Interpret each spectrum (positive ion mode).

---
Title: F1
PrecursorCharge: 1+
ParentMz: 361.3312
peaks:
  - [89.0598, 999]
  - [57.0704, 349, "C4H9+"]
  - [151.0966, 311, "C6H15O4+"]
  - [71.0859, 261, "C5H11+"]
  - [85.1014, 176, "C6H13+"]
  - [133.0857, 129]
  - [104.1148, 34]
  - [69.0702, 34]
  - [99.1171, 33]
  - [97.0539, 32]
ID: Tentatively 2-[2-(2-pentadecoxyethoxy)ethoxy]ethanol, CCCCCCCCCCCCCCCOCCOCCOCCO or a related isomer (C21H44O4, [M+H]+). Eluted at 174 s.
Ranked candidates for C21H44O4 [M+H]+: 2-[2-(2-pentadecoxyethoxy)ethoxy]ethanol, CCCCCCCCCCCCCCCOCCOCCOCCO, p=0.67; something else, p=0.33

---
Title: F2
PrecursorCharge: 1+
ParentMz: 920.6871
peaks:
  - [89.0598, 999, "C4H9O2+"]
  - [133.0860, 483, "C6H13O3+"]
  - [71.0862, 225, "C5H11+"]
  - [57.0705, 208, "C4H9+"]
  - [85.1013, 145, "C6H13+"]
  - [177.1121, 85, "C8H17O4+"]
  - [73.0654, 65, "C4H9O+"]
  - [83.0859, 63, "C6H11+"]
  - [882.1946, 59]
  - [87.0444, 57, "C4H7O2+"]
  - [91.0577, 55]
  - [190.2053, 46]
  - [143.8558, 43]
  - [184.1408, 42]
ID: [M+NH4]+ of C46H94O16; probably CCCCCCCCCCCCCCCCOCCOCCOCCOCCOCCOCCOCCOCCOCCOCCOCCOCCOCCOCCOCCO or a near isomer. Eluted at 174 s.
Ranked candidates for C46H94O16 [M+NH4]+: CCCCCCCCCCCCCCCCOCCOCCOCCOCCOCCOCCOCCOCCOCCOCCOCCOCCOCCOCCOCCO, p=0.71; something else, p=0.29

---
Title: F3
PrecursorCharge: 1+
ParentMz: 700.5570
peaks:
  - [89.0598, 999, "C4H9O2+"]
  - [133.0859, 478, "C6H13O3+"]
  - [57.0704, 253, "C4H9+"]
  - [71.0858, 241, "C5H11+"]
  - [85.1013, 194, "C6H13+"]
  - [177.1118, 172, "C8H17O4+"]
  - [73.0651, 103, "C4H9O+"]
  - [97.1011, 81, "C7H13+"]
  - [87.0441, 57, "C4H7O2+"]
  - [117.0910, 55, "C6H13O2+"]
  - [313.3083, 49]
  - [83.0857, 42, "C6H11+"]
  - [111.1170, 40, "C8H15+"]
ID: Tentatively CCCCCCCCCCCCCCCCOCCOCCOCCOCCOCCOCCOCCOCCOCCOCCO or a related isomer (C36H74O11, [M+NH4]+). Class: Organooxygen compounds. Eluted at 175 s.
Ranked candidates for C36H74O11 [M+NH4]+: CCCCCCCCCCCCCCCCOCCOCCOCCOCCOCCOCCOCCOCCOCCOCCO, p=0.51; something else, p=0.49

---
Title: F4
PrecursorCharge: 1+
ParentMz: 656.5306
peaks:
  - [89.0598, 999]
  - [133.0859, 539]
  - [71.0858, 238, "C5H11+"]
  - [85.1013, 219, "C6H13+"]
  - [57.0703, 183, "C4H9+"]
  - [177.1119, 156]
  - [83.0858, 67, "C6H11+"]
  - [171.0141, 62, "C3H7O8+"]
  - [91.9118, 57]
  - [97.1012, 56, "C7H13+"]
  - [73.0651, 53, "C4H9O+"]
  - [311.2935, 52, "C20H39O2+"]
  - [117.0913, 49, "C6H13O2+"]
  - [111.1165, 44, "C8H15+"]
ID: Tentatively CCCCCCCCCCCCCCCCOCCOCCOCCOCCOCCOCCOCCOCCOCCO or a related isomer (C34H70O10, [M+NH4]+). Class: Organooxygen compounds. Eluted at 176 s.
Ranked candidates for C34H70O10 [M+NH4]+: CCCCCCCCCCCCCCCCOCCOCCOCCOCCOCCOCCOCCOCCOCCO, p=0.70; something else, p=0.30

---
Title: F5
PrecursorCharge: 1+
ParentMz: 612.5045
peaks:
  - [89.0598, 999]
  - [133.0858, 460]
  - [71.0858, 254, "C5H11+"]
  - [57.0704, 226, "C4H9+"]
  - [85.1012, 183, "C6H13+"]
  - [177.1125, 119]
  - [117.0910, 71, "C6H13O2+"]
  - [111.1168, 40, "C8H15+"]
  - [87.0442, 39]
  - [83.0858, 39]
  - [97.1012, 34]
  - [73.0650, 33]
ID: Tentatively CCCCCCCCCCCCCCCCOCCOCCOCCOCCOCCOCCOCCOCCO or a related isomer (C32H66O9, [M+NH4]+). Class: Organooxygen compounds. Eluted at 176 s.
Ranked candidates for C32H66O9 [M+NH4]+: CCCCCCCCCCCCCCCCOCCOCCOCCOCCOCCOCCOCCOCCO, p=0.70; something else, p=0.30

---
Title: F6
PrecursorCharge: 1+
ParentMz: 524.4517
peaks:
  - [89.0597, 999]
  - [133.0858, 540]
  - [71.0858, 238, "C5H11+"]
  - [57.0704, 235, "C4H9+"]
  - [85.1013, 223, "C6H13+"]
  - [177.1121, 141]
  - [283.1741, 131, "C12H27O7+"]
  - [507.4233, 90, "C28H59O7+ loss of NH3"]
  - [97.1016, 83, "C7H13+"]
  - [313.3110, 54]
  - [83.0859, 52, "C6H11+"]
  - [73.0654, 48, "C4H9O+"]
ID: Tentatively CCCCCCCCCCCCCCCCOCCOCCOCCOCCOCCOCCO or a related isomer (C28H58O7, [M+NH4]+). Class: Organooxygen compounds. Eluted at 177 s.
Ranked candidates for C28H58O7 [M+NH4]+: CCCCCCCCCCCCCCCCOCCOCCOCCOCCOCCOCCO, p=0.66; something else, p=0.34

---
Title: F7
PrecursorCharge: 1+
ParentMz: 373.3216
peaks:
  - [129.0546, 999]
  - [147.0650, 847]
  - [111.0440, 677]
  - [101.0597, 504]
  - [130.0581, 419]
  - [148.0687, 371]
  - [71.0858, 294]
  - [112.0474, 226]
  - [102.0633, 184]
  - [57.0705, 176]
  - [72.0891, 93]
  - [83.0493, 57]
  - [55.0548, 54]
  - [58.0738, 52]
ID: Unknown. Eluted at 178 s.

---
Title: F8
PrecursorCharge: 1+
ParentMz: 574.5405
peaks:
  - [283.2627, 999, "C18H35O2+"]
  - [255.2317, 189, "C16H31O2+"]
  - [269.2468, 112, "C17H33O2+"]
  - [284.2655, 108]
  - [57.0703, 48, "C4H9+"]
  - [71.0858, 38]
  - [95.0857, 34]
  - [89.0598, 33]
ID: C34H72NO5+; most likely C34H68O5 as [M+NH4]+. No structure assigned. Class: Fatty Acyls. Eluted at 179 s.
Ranked candidates for C34H68O5 [M+NH4]+: 2-[2-(2-tetradecoxyethoxy)ethoxy]ethyl tetradecanoate, CCCCCCCCCCCCCCOCCOCCOCCOC(=O)CCCCCCCCCCCCC, p=0.22; 2-[2-(2-dodecoxyethoxy)ethoxy]ethyl hexadecanoate, CCCCCCCCCCCCCCCC(=O)OCCOCCOCCOCCCCCCCCCCCC, p=0.13; CCCCCCCCCCCCCCCCCCCCCCCCCCCC(=O)OCCOCCOCCO (in silico), p=0.09; something else, p=0.56

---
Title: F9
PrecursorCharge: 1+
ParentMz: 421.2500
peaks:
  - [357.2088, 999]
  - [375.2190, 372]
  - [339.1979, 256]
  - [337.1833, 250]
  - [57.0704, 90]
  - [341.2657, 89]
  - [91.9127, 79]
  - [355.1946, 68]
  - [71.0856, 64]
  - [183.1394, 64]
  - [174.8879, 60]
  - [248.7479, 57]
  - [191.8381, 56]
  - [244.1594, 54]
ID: Unknown. Eluted at 179 s.

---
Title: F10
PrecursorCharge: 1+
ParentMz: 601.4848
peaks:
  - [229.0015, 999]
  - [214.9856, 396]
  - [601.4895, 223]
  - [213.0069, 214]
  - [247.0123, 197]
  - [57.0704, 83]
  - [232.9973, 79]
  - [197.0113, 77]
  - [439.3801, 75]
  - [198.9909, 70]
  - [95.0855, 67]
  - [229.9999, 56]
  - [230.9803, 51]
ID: No annotation. Eluted at 180 s.

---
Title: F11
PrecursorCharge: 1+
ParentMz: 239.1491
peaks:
  - [89.0597, 999, "C4H9O2+"]
  - [133.0865, 242, "C6H13O3+"]
  - [131.9749, 219]
  - [174.9810, 77]
  - [130.1443, 68]
  - [201.8539, 66]
  - [173.0014, 62]
  - [94.0108, 61]
  - [156.9574, 56]
  - [90.1220, 49]
ID: Tentatively pentaethylene glycol, OCCOCCOCCOCCOCCO (C10H22O6, [M+H]+). Eluted at 181 s.
Ranked candidates for C10H22O6 [M+H]+: pentaethylene glycol, OCCOCCOCCOCCOCCO, p=0.69; something else, p=0.31

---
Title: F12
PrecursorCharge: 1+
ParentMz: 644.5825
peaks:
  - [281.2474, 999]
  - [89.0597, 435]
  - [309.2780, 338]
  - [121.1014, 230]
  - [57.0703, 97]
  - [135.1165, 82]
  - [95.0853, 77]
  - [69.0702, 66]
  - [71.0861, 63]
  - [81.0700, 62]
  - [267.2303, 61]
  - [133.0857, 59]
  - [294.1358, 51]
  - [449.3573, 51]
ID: Candidate ion formulas, none certain: C38H78NO6+, score 0.87. If right, neutral C38H74O6, [M+NH4]+. If C38H78NO6+: assigned ions: 309.2780 C20H37O2+, 281.2474 C18H33O2+, 135.1165 C10H15+, 121.1014 C9H13+, 95.0853 C7H11+, 81.0700 C6H9+, 71.0861 C5H11+, 69.0702 C5H9+, 57.0703 C4H9+. Eluted at 184 s.

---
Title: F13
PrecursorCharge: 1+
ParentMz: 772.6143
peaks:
  - [89.0598, 999, "C4H9O2+"]
  - [133.0858, 489, "C6H13O3+"]
  - [71.0858, 245, "C5H11+"]
  - [57.0704, 200, "C4H9+"]
  - [85.1012, 162, "C6H13+"]
  - [177.1127, 114, "C8H17O4+"]
  - [73.0650, 57, "C4H9O+"]
  - [83.0857, 45, "C6H11+"]
  - [87.0441, 40, "C4H7O2+"]
  - [69.0704, 38]
  - [117.0900, 34]
  - [111.1167, 31]
ID: Tentatively CCCCCCCCCCCCCCCCCCOCCOCCOCCOCCOCCOCCOCCOCCOCCOCCOCCO or a related isomer (C40H82O12, [M+NH4]+). Class: Organooxygen compounds. Eluted at 185 s.
Ranked candidates for C40H82O12 [M+NH4]+: CCCCCCCCCCCCCCCCCCOCCOCCOCCOCCOCCOCCOCCOCCOCCOCCOCCO, p=0.59; something else, p=0.41

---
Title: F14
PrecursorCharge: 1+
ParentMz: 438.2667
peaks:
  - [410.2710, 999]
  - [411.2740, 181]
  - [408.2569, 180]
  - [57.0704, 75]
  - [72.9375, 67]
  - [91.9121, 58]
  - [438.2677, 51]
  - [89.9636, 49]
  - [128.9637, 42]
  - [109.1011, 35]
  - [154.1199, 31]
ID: Losses from the precursor: CO to 410.2710, CH2O to 408.2569. Candidate ion formulas, none certain: C24H40NO4S+, score 0.77. If right, neutral C24H39NO4S, [M+H]+. If C24H40NO4S+: peaks explained: 410.2710 C23H40NO3S+, 408.2569 C23H38NO3S+, 128.9637 C4HO3S+, 89.9636 CNO2S+, 57.0704 C4H9+. Eluted at 186 s.

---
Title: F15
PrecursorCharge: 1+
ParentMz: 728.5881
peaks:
  - [89.0598, 999]
  - [133.0859, 603]
  - [71.0858, 260, "C5H11+"]
  - [57.0704, 258, "C4H9+"]
  - [177.1116, 183]
  - [85.1013, 171, "C6H13+"]
  - [87.0441, 120, "C4H7O2+"]
  - [73.0650, 97, "C4H9O+"]
  - [117.0909, 90, "C6H13O2+"]
  - [97.1012, 70, "C7H13+"]
  - [83.0855, 34]
  - [131.0704, 33]
ID: Tentatively CCCCCCCCCCCCCCCCCCOCCOCCOCCOCCOCCOCCOCCOCCOCCOCCO or a related isomer (C38H78O11, [M+NH4]+). Class: Organooxygen compounds. Eluted at 187 s.
Ranked candidates for C38H78O11 [M+NH4]+: CCCCCCCCCCCCCCCCCCOCCOCCOCCOCCOCCOCCOCCOCCOCCOCCO, p=0.69; something else, p=0.31

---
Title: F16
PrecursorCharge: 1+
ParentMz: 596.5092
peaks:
  - [89.0597, 999]
  - [133.0858, 582]
  - [57.0703, 224, "C4H9+"]
  - [71.0858, 216, "C5H11+"]
  - [85.1013, 207, "C6H13+"]
  - [177.1118, 164]
  - [97.1014, 69, "C7H13+"]
  - [327.2015, 50, "C14H31O8+"]
  - [83.0857, 48, "C6H11+"]
  - [73.0650, 31]
ID: Tentatively CCCCCCCCCCCCCCCCCCOCCOCCOCCOCCOCCOCCOCCO or a related isomer (C32H66O8, [M+NH4]+). Eluted at 188 s.
Ranked candidates for C32H66O8 [M+NH4]+: CCCCCCCCCCCCCCCCCCOCCOCCOCCOCCOCCOCCOCCO, p=0.51; something else, p=0.49

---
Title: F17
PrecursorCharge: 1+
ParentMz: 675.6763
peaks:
  - [338.3414, 999, "C22H44NO+"]
  - [283.2630, 641, "C18H35O2+"]
  - [97.1011, 380, "C7H13+"]
  - [321.3152, 361, "C22H41O+"]
  - [69.0702, 331, "C5H9+"]
  - [83.0856, 260, "C6H11+"]
  - [95.0857, 240, "C7H11+"]
  - [57.0704, 166, "C4H9+"]
  - [109.1014, 112, "C8H13+"]
  - [135.1164, 112, "C10H15+"]
  - [71.0858, 109, "C5H11+"]
  - [303.3065, 102]
  - [339.3441, 93]
  - [81.0701, 92, "C6H9+"]
ID: Best ion formula, uncertain: C44H87N2O2+. Eluted at 188 s.

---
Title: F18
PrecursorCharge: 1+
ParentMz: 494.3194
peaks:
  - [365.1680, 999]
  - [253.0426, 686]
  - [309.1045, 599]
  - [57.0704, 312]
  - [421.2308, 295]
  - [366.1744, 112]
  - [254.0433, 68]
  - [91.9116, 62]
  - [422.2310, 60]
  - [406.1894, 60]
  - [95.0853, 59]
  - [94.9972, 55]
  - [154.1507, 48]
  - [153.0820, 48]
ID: Not annotated. Eluted at 188 s.

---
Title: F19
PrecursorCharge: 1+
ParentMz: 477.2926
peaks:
  - [253.0419, 999]
  - [309.1050, 648, "C16H19FO3P+"]
  - [365.1683, 527, "C20H27FO3P+"]
  - [57.0704, 292, "C4H9+"]
  - [366.1696, 79]
  - [405.3831, 67]
  - [72.9860, 56]
  - [81.9039, 54]
  - [67.0543, 51, "C5H7+"]
  - [79.0079, 47]
ID: Best ion formula, uncertain: C28H43FO3P+. Eluted at 188 s.
Ranked candidates for C28H42FO3P [M+H]+: CC(C)(C)c1ccc(OP(=O)(F)Oc2ccc(C(C)(C)C)cc2C(C)(C)C)c(C(C)(C)C)c1, p=0.31; something else, p=0.69

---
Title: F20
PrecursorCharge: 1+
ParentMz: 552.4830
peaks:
  - [89.0598, 999]
  - [133.0858, 431]
  - [57.0704, 311, "C4H9+"]
  - [71.0859, 310, "C5H11+"]
  - [85.1012, 158, "C6H13+"]
  - [177.1123, 128]
  - [97.1011, 110, "C7H13+"]
  - [535.4602, 105]
  - [282.2783, 52, "C18H36NO+"]
  - [95.0855, 50, "C7H11+"]
  - [83.0856, 35]
  - [283.1760, 33]
  - [91.9115, 32]
  - [69.0702, 31]
ID: Tentatively CCCCCCCCCCCCCCCCCCOCCOCCOCCOCCOCCOCCO or a related isomer (C30H62O7, [M+NH4]+). Class: Organooxygen compounds. Eluted at 189 s.
Ranked candidates for C30H62O7 [M+NH4]+: CCCCCCCCCCCCCCCCCCOCCOCCOCCOCCOCCOCCO, p=0.66; something else, p=0.34

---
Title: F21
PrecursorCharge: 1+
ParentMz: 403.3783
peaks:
  - [89.0597, 999]
  - [151.0967, 293, "C6H15O4+"]
  - [71.0859, 278, "C5H11+"]
  - [57.0704, 243, "C4H9+"]
  - [133.0859, 178]
  - [85.1012, 131, "C6H13+"]
  - [97.1012, 41, "C7H13+"]
  - [91.9113, 39]
ID: [M+H]+ of C24H50O4; probably 2-[2-(2-octadecoxyethoxy)ethoxy]ethanol, CCCCCCCCCCCCCCCCCCOCCOCCOCCO or a near isomer. Class: Organooxygen compounds. Eluted at 190 s.
Ranked candidates for C24H50O4 [M+H]+: 2-[2-(2-octadecoxyethoxy)ethoxy]ethanol, CCCCCCCCCCCCCCCCCCOCCOCCOCCO, p=0.71; something else, p=0.29

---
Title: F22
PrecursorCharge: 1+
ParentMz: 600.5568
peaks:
  - [309.2784, 999, "C20H37O2+"]
  - [229.0013, 122]
  - [281.2469, 112, "C18H33O2+"]
  - [57.0703, 99, "C4H9+"]
  - [295.2627, 91, "C19H35O2+"]
  - [95.0857, 85, "C7H11+"]
  - [310.2822, 81]
  - [89.0598, 79]
  - [71.0858, 75, "C5H11+"]
  - [69.0702, 71, "C5H9+"]
  - [109.1011, 56, "C8H13+"]
  - [81.0701, 54, "C6H9+"]
  - [83.0854, 53, "C6H11+"]
  - [97.1011, 51, "C7H13+"]
ID: Best ion formula, uncertain: C36H74NO5+. Eluted at 191 s.

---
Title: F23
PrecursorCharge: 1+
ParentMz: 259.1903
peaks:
  - [129.0546, 999, "C6H9O3+"]
  - [101.0598, 994, "C5H9O2+"]
  - [111.0439, 940, "C6H7O2+"]
  - [147.0653, 864, "C6H11O4+"]
  - [71.0859, 311, "C5H11+"]
  - [57.0704, 230, "C4H9+"]
  - [62.0513, 63]
  - [253.8267, 58]
  - [71.0913, 58]
  - [55.0548, 55, "C4H7+"]
  - [50.8943, 45]
ID: [M+H]+ of C14H26O4; probably Mono(2-ethylhexyl) adipate, CCCCC(CC)COC(=O)CCCCC(=O)O or a near isomer. Class: Fatty Acyls. Eluted at 191 s.
Ranked candidates for C14H26O4 [M+H]+: Mono(2-ethylhexyl) adipate, CCCCC(CC)COC(=O)CCCCC(=O)O, p=0.24; Diisobutyl adipate, CC(C)COC(=O)CCCCC(=O)OCC(C)C, p=0.04; something else, p=0.72

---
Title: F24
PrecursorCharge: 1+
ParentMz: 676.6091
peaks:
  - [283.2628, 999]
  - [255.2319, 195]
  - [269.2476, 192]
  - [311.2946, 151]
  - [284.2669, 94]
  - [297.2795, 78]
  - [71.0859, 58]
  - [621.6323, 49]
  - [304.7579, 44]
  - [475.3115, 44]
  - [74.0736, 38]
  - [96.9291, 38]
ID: Candidate ion formulas, none certain: C39H82NO7+, score 0.77. If C39H82NO7+: fragment formulas: 311.2946 C20H39O2+, 297.2795 C19H37O2+, 283.2628 C18H35O2+, 269.2476 C17H33O2+, 255.2319 C16H31O2+, 71.0859 C5H11+. Eluted at 194 s.

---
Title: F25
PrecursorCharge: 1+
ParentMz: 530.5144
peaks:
  - [283.2628, 999, "C18H35O2+"]
  - [255.2324, 346, "C16H31O2+"]
  - [105.0006, 279]
  - [269.2487, 150, "C17H33O2+"]
  - [71.0860, 95, "C5H11+"]
  - [452.7424, 87]
  - [85.1013, 75, "C6H13+"]
  - [297.9716, 72]
  - [392.1426, 70]
  - [284.2672, 68]
  - [81.0704, 65, "C6H9+"]
  - [287.0381, 63]
  - [65.0190, 52]
  - [54.9017, 50]
ID: Best ion formula, uncertain: C32H68NO4+. Eluted at 200 s.

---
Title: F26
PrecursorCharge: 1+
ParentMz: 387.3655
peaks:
  - [57.0704, 999, "C4H9+"]
  - [71.0857, 758, "C5H11+"]
  - [85.1011, 687, "C6H13+"]
  - [87.1240, 57]
  - [52.0797, 46]
ID: Best ion formula, uncertain: C24H51OS+. Eluted at 206 s.
Ranked candidates for C24H50OS [M+H]+: 1-dodecylsulfinyldodecane, CCCCCCCCCCCCS(=O)CCCCCCCCCCCC, p=0.46; something else, p=0.54

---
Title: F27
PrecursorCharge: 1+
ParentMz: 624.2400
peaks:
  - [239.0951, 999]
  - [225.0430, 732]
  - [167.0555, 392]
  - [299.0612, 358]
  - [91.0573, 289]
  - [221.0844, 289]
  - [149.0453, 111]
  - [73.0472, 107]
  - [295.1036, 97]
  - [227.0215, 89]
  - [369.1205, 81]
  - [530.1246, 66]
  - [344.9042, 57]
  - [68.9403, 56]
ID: Likely siloxane background ion. Eluted at 207 s.

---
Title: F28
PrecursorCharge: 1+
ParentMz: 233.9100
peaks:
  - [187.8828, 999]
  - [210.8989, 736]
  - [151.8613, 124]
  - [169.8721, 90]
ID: Likely inorganic or metal-containing ion. Eluted at 212 s.

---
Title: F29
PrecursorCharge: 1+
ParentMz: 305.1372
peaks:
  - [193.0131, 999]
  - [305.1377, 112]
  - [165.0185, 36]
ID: Candidate ion formulas, none certain: C17H21O5+, score 0.41. Eluted at 226 s.

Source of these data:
MS platform: Q Exactive
Method: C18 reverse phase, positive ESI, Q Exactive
Run type: blank
Project: ABX 3D Mouse Plates 17-21
